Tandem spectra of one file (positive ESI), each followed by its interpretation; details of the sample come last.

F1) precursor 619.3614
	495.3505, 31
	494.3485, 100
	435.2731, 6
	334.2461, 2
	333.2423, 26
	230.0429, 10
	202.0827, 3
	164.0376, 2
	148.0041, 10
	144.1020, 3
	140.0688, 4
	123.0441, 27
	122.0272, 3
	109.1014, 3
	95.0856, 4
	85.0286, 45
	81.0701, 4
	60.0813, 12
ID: Tentative composition C36H52NaO7+. Another ion of the same compound would help confirm this. Observed at 4.5 min.

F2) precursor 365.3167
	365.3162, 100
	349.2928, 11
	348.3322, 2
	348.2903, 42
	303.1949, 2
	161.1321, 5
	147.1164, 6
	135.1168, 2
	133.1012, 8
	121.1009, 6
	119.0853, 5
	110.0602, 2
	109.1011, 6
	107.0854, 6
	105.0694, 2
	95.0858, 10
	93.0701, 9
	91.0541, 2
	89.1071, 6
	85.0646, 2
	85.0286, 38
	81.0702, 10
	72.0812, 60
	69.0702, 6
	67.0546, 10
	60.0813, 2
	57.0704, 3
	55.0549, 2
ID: Tentatively the lipid FA 18:3;O amide of putrescine (C22H40N2O2, [M+H]+). Observed at 4.5 min.
Annotated peaks: 57.0704 = C4H9+; 67.0546 = C5H7+; 69.0702 = C5H9+; 72.0812 = C4H10N+; 81.0702 = C6H9+; 85.0286 = C4H5O2+; 89.1071 = C4H13N2+; 93.0701 = C7H9+; 95.0858 = C7H11+; 107.0854 = C8H11+; 109.1011 = C8H13+; 119.0853 = C9H11+; 147.1164 = C11H15+; 161.1321 = C12H17+; 348.2903 = C22H38NO2+ loss of NH3; 365.3162 = C22H41N2O2+ (precursor)

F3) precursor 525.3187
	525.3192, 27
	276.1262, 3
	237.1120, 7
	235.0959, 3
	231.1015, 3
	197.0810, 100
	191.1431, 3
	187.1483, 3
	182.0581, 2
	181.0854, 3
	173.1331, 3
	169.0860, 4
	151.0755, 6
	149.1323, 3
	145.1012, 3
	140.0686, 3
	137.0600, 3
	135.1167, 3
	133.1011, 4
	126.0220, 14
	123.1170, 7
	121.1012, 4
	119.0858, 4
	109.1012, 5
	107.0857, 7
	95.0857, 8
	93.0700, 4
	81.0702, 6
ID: Tentative composition C30H46NaO6+. Observed at 4.5 min.
Annotated peaks: 81.0702 = C6H9+; 95.0857 = C7H11+; 107.0857 = C8H11+; 109.1012 = C8H13+; 119.0858 = C9H11+; 123.1170 = C9H15+; 151.0755 = C9H11O2+; 169.0860 = C9H13O3+; 197.0810 = C10H13O4+; 237.1120 = C13H17O4+; 525.3192 = C30H46NaO6+ (precursor)

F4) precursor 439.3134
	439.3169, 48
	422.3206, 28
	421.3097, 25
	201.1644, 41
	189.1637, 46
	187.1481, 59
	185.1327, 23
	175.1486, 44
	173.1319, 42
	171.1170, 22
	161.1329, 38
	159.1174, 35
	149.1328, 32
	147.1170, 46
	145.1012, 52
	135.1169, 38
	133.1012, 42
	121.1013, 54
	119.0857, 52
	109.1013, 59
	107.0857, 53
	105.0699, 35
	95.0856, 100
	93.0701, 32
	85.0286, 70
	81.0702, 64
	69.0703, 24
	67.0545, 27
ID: By mass alone: 171.1170 C13H15+, 161.1329 C12H17+, 159.1174 C12H15+, 149.1328 C11H17+, 147.1170 C11H15+, 145.1012 C11H13+, 135.1169 C10H15+, 119.0857 C9H11+, 109.1013 C8H13+, 107.0857 C8H11+, 105.0699 C8H9+, 95.0856 C7H11+, 93.0701 C7H9+, 85.0286 C4H5O2+, 81.0702 C6H9+, 69.0703 C5H9+, 67.0545 C5H7+. Observed at 4.5 min.

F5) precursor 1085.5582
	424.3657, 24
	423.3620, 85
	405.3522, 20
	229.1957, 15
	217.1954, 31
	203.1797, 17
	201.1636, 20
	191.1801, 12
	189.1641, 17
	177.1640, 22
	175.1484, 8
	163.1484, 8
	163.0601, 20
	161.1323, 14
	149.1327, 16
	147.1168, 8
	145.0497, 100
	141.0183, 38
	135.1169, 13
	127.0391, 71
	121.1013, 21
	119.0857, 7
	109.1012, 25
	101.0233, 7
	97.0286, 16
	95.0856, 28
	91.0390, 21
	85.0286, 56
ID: C54H85O22+; most likely C54H84O22 as [M+H]+. No structure assigned. Observed at 4.5 min.
Annotated peaks: 85.0286 = C4H5O2+; 91.0390 = C3H7O3+; 95.0856 = C7H11+; 97.0286 = C5H5O2+; 101.0233 = C4H5O3+; 109.1012 = C8H13+; 119.0857 = C9H11+; 127.0391 = C6H7O3+; 135.1169 = C10H15+; 141.0183 = C6H5O4+; 145.0497 = C6H9O4+; 147.1168 = C11H15+; 149.1327 = C11H17+; 161.1323 = C12H17+; 163.0601 = C6H11O5+; 163.1484 = C12H19+; 175.1484 = C13H19+; 177.1640 = C13H21+; 189.1641 = C14H21+; 191.1801 = C14H23+; 201.1636 = C15H21+; 203.1797 = C15H23+; 217.1954 = C16H25+; 229.1957 = C17H25+; 405.3522 = C30H45+; 423.3620 = C30H47O+
Ranked candidates for C54H84O22 [M+H]+: CC1=C(O)C(=O)CC(OC2CC(C)(C)CC3C4=CCC5C6(C)CCC(OC7OC(C(=O)O)C(O)C(O)C7OC7OC(CO)C(O)C(O)C7OC7OC(CO)C(O)C(O)C7O)C(C)(CO)C6CCC5(C)C4(C)CCC23C)O1, p=0.23; CC1=C(O)C(=O)CC(OC23CCC(C)(C)CC2C2=CCC4C5(C)CCC(OC6OC(C(=O)O)C(O)C(O)C6OC6OC(CO)C(O)C(O)C6OC6OC(CO)C(O)C(O)C6O)C(C)(CO)C5CCC4(C)C2(C)CC3C)O1, p=0.03; other, p=0.74

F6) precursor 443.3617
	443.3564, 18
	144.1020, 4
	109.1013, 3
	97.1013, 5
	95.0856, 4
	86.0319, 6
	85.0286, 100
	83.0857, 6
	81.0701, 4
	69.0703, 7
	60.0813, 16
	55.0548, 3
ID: By mass alone: 97.1013 C7H13+, 85.0286 C4H5O2+, 83.0857 C6H11+, 69.0703 C5H9+, 60.0813 C3H10N+. Ranked ion formulas (unconfirmed): C28H47N2O2+ 0.29. Observed at 4.6 min.

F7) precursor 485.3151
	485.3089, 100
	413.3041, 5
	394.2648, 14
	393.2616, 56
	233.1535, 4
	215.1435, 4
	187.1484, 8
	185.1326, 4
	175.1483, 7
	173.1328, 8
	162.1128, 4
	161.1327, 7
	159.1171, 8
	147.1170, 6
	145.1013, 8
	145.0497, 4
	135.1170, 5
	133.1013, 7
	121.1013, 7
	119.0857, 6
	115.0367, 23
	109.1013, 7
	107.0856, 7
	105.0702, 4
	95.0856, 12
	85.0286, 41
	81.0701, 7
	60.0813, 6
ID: By mass alone: 173.1328 C13H17+, 161.1327 C12H17+, 159.1171 C12H15+, 147.1170 C11H15+, 145.1013 C11H13+, 135.1170 C10H15+, 119.0857 C9H11+, 109.1013 C8H13+, 107.0856 C8H11+, 105.0702 C8H9+, 95.0856 C7H11+, 85.0286 C4H5O2+, 81.0701 C6H9+, 60.0813 C3H10N+. Observed at 4.6 min.

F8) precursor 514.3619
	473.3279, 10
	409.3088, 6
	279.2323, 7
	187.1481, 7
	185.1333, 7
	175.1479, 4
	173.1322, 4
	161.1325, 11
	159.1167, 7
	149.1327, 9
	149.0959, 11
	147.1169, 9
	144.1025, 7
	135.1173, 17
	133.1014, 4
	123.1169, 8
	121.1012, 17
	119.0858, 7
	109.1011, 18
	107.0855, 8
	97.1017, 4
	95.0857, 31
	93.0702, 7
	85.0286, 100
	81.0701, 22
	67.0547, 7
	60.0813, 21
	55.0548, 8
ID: By mass alone: 161.1325 C12H17+, 159.1167 C12H15+, 149.1327 C11H17+, 147.1169 C11H15+, 144.1025 C7H14NO2+, 135.1173 C10H15+, 123.1169 C9H15+, 119.0858 C9H11+, 109.1011 C8H13+, 107.0855 C8H11+, 95.0857 C7H11+, 93.0702 C7H9+, 85.0286 C4H5O2+, 81.0701 C6H9+, 67.0547 C5H7+, 60.0813 C3H10N+, 55.0548 C4H7+. Observed at 4.6 min.

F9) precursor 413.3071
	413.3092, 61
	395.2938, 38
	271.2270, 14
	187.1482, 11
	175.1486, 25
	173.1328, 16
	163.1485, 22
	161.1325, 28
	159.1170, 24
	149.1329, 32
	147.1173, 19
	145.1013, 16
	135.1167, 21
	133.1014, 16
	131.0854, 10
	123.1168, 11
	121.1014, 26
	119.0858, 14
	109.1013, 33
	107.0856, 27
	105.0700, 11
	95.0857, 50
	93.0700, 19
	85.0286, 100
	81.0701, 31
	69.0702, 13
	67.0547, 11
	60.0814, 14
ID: By mass alone: 173.1328 C13H17+, 163.1485 C12H19+, 161.1325 C12H17+, 159.1170 C12H15+, 149.1329 C11H17+, 147.1173 C11H15+, 145.1013 C11H13+, 135.1167 C10H15+, 131.0854 C10H11+, 123.1168 C9H15+, 119.0858 C9H11+, 109.1013 C8H13+, 107.0856 C8H11+, 105.0700 C8H9+, 95.0857 C7H11+, 93.0700 C7H9+, 85.0286 C4H5O2+, 81.0701 C6H9+, 69.0702 C5H9+, 67.0547 C5H7+, 60.0814 C3H10N+. Observed at 4.6 min.

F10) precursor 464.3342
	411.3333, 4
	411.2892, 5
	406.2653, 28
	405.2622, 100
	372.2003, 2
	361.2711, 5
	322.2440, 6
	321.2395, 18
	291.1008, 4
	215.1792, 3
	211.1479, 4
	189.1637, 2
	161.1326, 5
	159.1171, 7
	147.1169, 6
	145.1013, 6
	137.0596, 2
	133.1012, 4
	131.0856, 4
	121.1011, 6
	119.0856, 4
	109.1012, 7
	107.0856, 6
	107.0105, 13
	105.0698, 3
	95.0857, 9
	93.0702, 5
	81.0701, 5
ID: C25H47NNaO5+; most likely C25H47NO5 as [M+Na]+. No structure assigned. Observed at 4.6 min.
Annotated peaks: 81.0701 = C6H9+; 93.0702 = C7H9+; 95.0857 = C7H11+; 107.0105 = C4H4NaO2+; 107.0856 = C8H11+; 109.1012 = C8H13+; 119.0856 = C9H11+; 131.0856 = C10H11+; 145.1013 = C11H13+; 147.1169 = C11H15+; 159.1171 = C12H15+; 161.1326 = C12H17+; 321.2395 = C18H34NaO3+; 361.2711 = C21H38NaO3+; 405.2622 = C22H38NaO5+ loss of C3H9N

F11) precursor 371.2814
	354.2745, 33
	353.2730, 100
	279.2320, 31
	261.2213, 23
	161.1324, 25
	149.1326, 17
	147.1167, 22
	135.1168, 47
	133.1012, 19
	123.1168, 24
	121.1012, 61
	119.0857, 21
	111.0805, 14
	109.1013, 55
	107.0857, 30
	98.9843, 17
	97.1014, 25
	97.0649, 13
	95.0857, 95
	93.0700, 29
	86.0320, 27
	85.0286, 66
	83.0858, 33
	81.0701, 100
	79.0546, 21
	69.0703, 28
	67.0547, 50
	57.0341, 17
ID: The ion is C21H39O5+. Observed at 4.6 min.
Annotated peaks: 57.0341 = C3H5O+; 67.0547 = C5H7+; 69.0703 = C5H9+; 79.0546 = C6H7+; 81.0701 = C6H9+; 83.0858 = C6H11+; 85.0286 = C4H5O2+; 93.0700 = C7H9+; 95.0857 = C7H11+; 97.0649 = C6H9O+; 97.1014 = C7H13+; 107.0857 = C8H11+; 109.1013 = C8H13+; 111.0805 = C7H11O+; 119.0857 = C9H11+; 123.1168 = C9H15+; 135.1168 = C10H15+; 147.1167 = C11H15+; 149.1326 = C11H17+; 161.1324 = C12H17+; 261.2213 = C18H29O+; 279.2320 = C18H31O2+ loss of C3H8O3

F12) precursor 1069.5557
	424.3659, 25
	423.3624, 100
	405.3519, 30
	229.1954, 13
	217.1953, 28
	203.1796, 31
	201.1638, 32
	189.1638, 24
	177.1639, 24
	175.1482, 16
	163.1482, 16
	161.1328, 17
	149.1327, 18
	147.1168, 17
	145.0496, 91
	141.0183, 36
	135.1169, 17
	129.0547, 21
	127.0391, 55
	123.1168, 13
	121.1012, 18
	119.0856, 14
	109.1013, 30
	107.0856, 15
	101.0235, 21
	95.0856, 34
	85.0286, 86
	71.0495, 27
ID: [M+H]+ of C54H84O21; probably Soyasaponin bg, CC1=C(O)C(=O)CC(OC2CC(C)(C)CC3C4=CCC5C6(C)CCC(OC7OC(C(=O)O)C(O)C(O)C7OC7OC(CO)C(O)C(O)C7OC7OC(C)C(O)C(O)C7O)C(C)(CO)C6CCC5(C)C4(C)CCC23C)O1 or a near isomer. Observed at 4.6 min.
Annotated peaks: 71.0495 = C4H7O+; 85.0286 = C4H5O2+; 95.0856 = C7H11+; 101.0235 = C4H5O3+; 107.0856 = C8H11+; 109.1013 = C8H13+; 119.0856 = C9H11+; 123.1168 = C9H15+; 127.0391 = C6H7O3+; 129.0547 = C6H9O3+; 135.1169 = C10H15+; 141.0183 = C6H5O4+; 145.0496 = C6H9O4+; 147.1168 = C11H15+; 149.1327 = C11H17+; 161.1328 = C12H17+; 163.1482 = C12H19+; 175.1482 = C13H19+; 177.1639 = C13H21+; 189.1638 = C14H21+; 201.1638 = C15H21+; 203.1796 = C15H23+; 217.1953 = C16H25+; 229.1954 = C17H25+; 405.3519 = C30H45+; 423.3624 = C30H47O+
Ranked candidates: Soyasaponin bg, CC1=C(O)C(=O)CC(OC2CC(C)(C)CC3C4=CCC5C6(C)CCC(OC7OC(C(=O)O)C(O)C(O)C7OC7OC(CO)C(O)C(O)C7OC7OC(C)C(O)C(O)C7O)C(C)(CO)C6CCC5(C)C4(C)CCC23C)O1 as [M+H]+, p=0.21; Primulic acid, CC1OC(OC2C(OC3CCC4(C)C(CCC5(C)C4CC=C4C6CC(C)(C)CCC6(CO)C(O)CC45C)C3(C)C)OC(C(=O)O)C(OC3OC(COC4OC(CO)C(O)C(O)C4O)C(O)C(O)C3O)C2O)C(O)C(O)C1O as [M+H-2H2O]+, p=0.03; other, p=0.76

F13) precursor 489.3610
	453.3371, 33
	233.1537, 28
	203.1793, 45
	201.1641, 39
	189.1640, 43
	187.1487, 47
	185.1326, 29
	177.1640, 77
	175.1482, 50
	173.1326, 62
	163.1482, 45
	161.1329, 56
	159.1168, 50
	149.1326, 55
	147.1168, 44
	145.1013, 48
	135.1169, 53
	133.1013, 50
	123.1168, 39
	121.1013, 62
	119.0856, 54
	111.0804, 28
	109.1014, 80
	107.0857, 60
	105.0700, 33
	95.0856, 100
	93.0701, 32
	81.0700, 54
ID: C30H49O5+; most likely C30H48O5 as [M+H]+. No structure assigned. This scan alone may not settle the call. Observed at 4.6 min.
Annotated peaks: 81.0700 = C6H9+; 93.0701 = C7H9+; 95.0856 = C7H11+; 105.0700 = C8H9+; 107.0857 = C8H11+; 109.1014 = C8H13+; 111.0804 = C7H11O+; 119.0856 = C9H11+; 123.1168 = C9H15+; 135.1169 = C10H15+; 145.1013 = C11H13+; 147.1168 = C11H15+; 149.1326 = C11H17+; 159.1168 = C12H15+; 161.1329 = C12H17+; 163.1482 = C12H19+; 173.1326 = C13H17+; 175.1482 = C13H19+; 177.1640 = C13H21+; 185.1326 = C14H17+; 187.1487 = C14H19+; 189.1640 = C14H21+; 201.1641 = C15H21+; 203.1793 = C15H23+; 233.1537 = C15H21O2+; 453.3371 = C30H45O3+ loss of 2 H2O

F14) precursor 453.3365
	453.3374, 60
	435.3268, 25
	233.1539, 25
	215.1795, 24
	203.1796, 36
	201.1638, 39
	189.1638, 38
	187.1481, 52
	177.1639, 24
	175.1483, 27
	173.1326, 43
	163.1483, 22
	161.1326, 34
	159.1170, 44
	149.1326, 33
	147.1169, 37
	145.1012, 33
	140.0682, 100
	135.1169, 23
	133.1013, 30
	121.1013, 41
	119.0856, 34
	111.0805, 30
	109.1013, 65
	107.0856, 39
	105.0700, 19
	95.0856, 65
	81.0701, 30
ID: The ion is C30H45O3+. Observed at 4.6 min.
Annotated peaks: 81.0701 = C6H9+; 95.0856 = C7H11+; 105.0700 = C8H9+; 107.0856 = C8H11+; 109.1013 = C8H13+; 111.0805 = C7H11O+; 119.0856 = C9H11+; 135.1169 = C10H15+; 145.1012 = C11H13+; 147.1169 = C11H15+; 149.1326 = C11H17+; 159.1170 = C12H15+; 161.1326 = C12H17+; 163.1483 = C12H19+; 173.1326 = C13H17+; 175.1483 = C13H19+; 177.1639 = C13H21+; 187.1481 = C14H19+; 189.1638 = C14H21+; 201.1638 = C15H21+; 203.1796 = C15H23+; 215.1795 = C16H23+; 233.1539 = C15H21O2+; 435.3268 = C30H43O2+ loss of H2O; 453.3374 = C30H45O3+ (precursor)

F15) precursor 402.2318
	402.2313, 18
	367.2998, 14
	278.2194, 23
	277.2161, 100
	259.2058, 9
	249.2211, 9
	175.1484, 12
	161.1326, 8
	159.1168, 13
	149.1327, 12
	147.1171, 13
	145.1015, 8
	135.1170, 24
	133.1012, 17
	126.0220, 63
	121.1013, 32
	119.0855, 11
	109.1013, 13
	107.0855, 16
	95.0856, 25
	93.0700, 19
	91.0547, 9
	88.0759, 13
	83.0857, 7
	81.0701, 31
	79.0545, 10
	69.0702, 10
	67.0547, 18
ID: Tentatively the lipid FA 18:3;O amide of taurine (C20H35NO5S, [M+H]+). Observed at 4.6 min.
Annotated peaks: 67.0547 = C5H7+; 69.0702 = C5H9+; 79.0545 = C6H7+; 81.0701 = C6H9+; 83.0857 = C6H11+; 88.0759 = C4H10NO+; 91.0547 = C7H7+; 93.0700 = C7H9+; 95.0856 = C7H11+; 107.0855 = C8H11+; 109.1013 = C8H13+; 119.0855 = C9H11+; 126.0220 = C2H8NO3S+; 135.1170 = C10H15+; 145.1015 = C11H13+; 147.1171 = C11H15+; 149.1327 = C11H17+; 159.1168 = C12H15+; 161.1326 = C12H17+; 175.1484 = C13H19+; 249.2211 = C17H29O+; 259.2058 = C18H27O+; 277.2161 = C18H29O2+; 402.2313 = C20H36NO5S+ (precursor)

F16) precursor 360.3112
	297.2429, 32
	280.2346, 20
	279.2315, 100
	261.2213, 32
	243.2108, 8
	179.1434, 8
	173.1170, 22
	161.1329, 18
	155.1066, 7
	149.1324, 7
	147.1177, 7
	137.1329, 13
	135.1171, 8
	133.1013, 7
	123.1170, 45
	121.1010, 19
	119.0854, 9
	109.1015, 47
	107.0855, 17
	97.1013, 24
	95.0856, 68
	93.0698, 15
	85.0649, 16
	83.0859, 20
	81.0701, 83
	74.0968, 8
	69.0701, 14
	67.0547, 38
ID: C20H42NO4+; most likely C20H38O4 as [M+NH4]+. No structure assigned. Observed at 4.6 min.
Annotated peaks: 67.0547 = C5H7+; 69.0701 = C5H9+; 81.0701 = C6H9+; 83.0859 = C6H11+; 85.0649 = C5H9O+; 93.0698 = C7H9+; 95.0856 = C7H11+; 97.1013 = C7H13+; 107.0855 = C8H11+; 109.1015 = C8H13+; 119.0854 = C9H11+; 123.1170 = C9H15+; 135.1171 = C10H15+; 137.1329 = C10H17+; 147.1177 = C11H15+; 149.1324 = C11H17+; 155.1066 = C9H15O2+; 161.1329 = C12H17+; 173.1170 = C9H17O3+; 179.1434 = C12H19O+; 243.2108 = C18H27+; 261.2213 = C18H29O+ loss of C2H13NO3; 279.2315 = C18H31O2+ loss of C2H11NO2; 297.2429 = C18H33O3+ loss of C2H9NO

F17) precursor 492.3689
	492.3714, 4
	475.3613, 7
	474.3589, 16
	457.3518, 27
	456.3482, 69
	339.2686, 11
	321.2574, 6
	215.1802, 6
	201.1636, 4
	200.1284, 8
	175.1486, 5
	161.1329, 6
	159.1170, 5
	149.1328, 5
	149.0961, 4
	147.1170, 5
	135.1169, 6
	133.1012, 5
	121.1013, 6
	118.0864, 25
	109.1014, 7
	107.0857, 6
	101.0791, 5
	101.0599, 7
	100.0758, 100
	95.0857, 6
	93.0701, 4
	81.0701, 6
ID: [M+H]+ of C29H49NO5; probably Val-DCA, CC(C)C(NC(=O)CCC(C)C1CCC2C3CCC4CC(O)CCC4(C)C3CC(O)C12C)C(=O)O or a near isomer. Likely class: Steroids and steroid derivatives. Observed at 4.7 min.
Annotated peaks: 81.0701 = C6H9+; 95.0857 = C7H11+; 100.0758 = C5H10NO+; 101.0599 = C5H9O2+; 107.0857 = C8H11+; 109.1014 = C8H13+; 118.0864 = C5H12NO2+; 135.1169 = C10H15+; 147.1170 = C11H15+; 149.1328 = C11H17+; 159.1170 = C12H15+; 161.1329 = C12H17+; 175.1486 = C13H19+; 200.1284 = C10H18NO3+; 215.1802 = C16H23+; 456.3482 = C29H46NO3+ loss of 2 H2O; 474.3589 = C29H48NO4+ loss of H2O; 492.3714 = C29H50NO5+ (precursor)

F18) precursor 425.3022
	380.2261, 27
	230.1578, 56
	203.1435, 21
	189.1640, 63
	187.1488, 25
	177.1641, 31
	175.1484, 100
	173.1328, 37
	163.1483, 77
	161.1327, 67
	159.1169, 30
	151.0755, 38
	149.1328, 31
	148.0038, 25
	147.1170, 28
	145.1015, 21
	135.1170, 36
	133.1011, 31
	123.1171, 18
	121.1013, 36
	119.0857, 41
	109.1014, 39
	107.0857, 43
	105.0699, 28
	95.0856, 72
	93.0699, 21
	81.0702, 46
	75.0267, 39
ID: C28H41O3+; most likely C28H40O3 as [M+H]+. No structure assigned. This scan alone may not settle the call. Observed at 4.7 min.
Annotated peaks: 81.0702 = C6H9+; 93.0699 = C7H9+; 95.0856 = C7H11+; 105.0699 = C8H9+; 107.0857 = C8H11+; 109.1014 = C8H13+; 119.0857 = C9H11+; 123.1171 = C9H15+; 135.1170 = C10H15+; 145.1015 = C11H13+; 147.1170 = C11H15+; 149.1328 = C11H17+; 151.0755 = C9H11O2+; 159.1169 = C12H15+; 161.1327 = C12H17+; 163.1483 = C12H19+; 173.1328 = C13H17+; 175.1484 = C13H19+; 177.1641 = C13H21+; 187.1488 = C14H19+; 189.1640 = C14H21+; 203.1435 = C14H19O+

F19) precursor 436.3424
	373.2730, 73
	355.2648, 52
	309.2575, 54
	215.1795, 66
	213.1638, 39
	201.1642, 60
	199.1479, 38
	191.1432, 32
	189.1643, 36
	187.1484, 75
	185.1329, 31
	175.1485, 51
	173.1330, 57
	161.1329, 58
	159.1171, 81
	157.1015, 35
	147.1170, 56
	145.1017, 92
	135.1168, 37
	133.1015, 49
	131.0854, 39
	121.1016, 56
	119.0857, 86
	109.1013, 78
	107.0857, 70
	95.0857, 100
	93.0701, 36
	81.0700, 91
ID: C26H46NO4+; most likely C26H42O4 as [M+NH4]+. No structure assigned. This scan alone may not settle the call. Observed at 4.7 min.
Annotated peaks: 81.0700 = C6H9+; 93.0701 = C7H9+; 95.0857 = C7H11+; 107.0857 = C8H11+; 109.1013 = C8H13+; 119.0857 = C9H11+; 131.0854 = C10H11+; 135.1168 = C10H15+; 145.1017 = C11H13+; 147.1170 = C11H15+; 157.1015 = C12H13+; 159.1171 = C12H15+; 161.1329 = C12H17+; 173.1330 = C13H17+; 175.1485 = C13H19+; 185.1329 = C14H17+; 187.1484 = C14H19+; 189.1643 = C14H21+; 191.1432 = C13H19O+; 199.1479 = C15H19+; 201.1642 = C15H21+; 213.1638 = C16H21+; 215.1795 = C16H23+; 309.2575 = C23H33+; 355.2648 = C24H35O2+ loss of C2H11NO2; 373.2730 = C24H37O3+ loss of C2H9NO

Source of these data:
Organism or sample type: Mus musculus
Mass spectrometer: Q Exactive
Preparation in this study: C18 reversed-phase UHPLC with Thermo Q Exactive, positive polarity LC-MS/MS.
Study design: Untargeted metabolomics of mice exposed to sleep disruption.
Strain: C57BL/6N
Method: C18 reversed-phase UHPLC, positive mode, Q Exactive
Treatment: sleep disruption (group not specified)
Title: ONR MouseStudy
